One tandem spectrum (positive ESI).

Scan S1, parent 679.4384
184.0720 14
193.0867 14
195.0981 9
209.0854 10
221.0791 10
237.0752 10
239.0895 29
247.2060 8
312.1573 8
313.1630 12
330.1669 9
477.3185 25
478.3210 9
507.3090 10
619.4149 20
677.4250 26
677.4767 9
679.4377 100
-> Neutral losses: C2H4O2 to 619.4149. It comes off at 603 s.

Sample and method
Species: Homo sapiens
Acquired on: maXis
Method: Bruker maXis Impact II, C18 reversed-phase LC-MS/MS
Material: sputum
Clinical group: cystic fibrosis
Extract: ethyl acetate and methanol
Data set: Longitudinal CF Sputum Samples
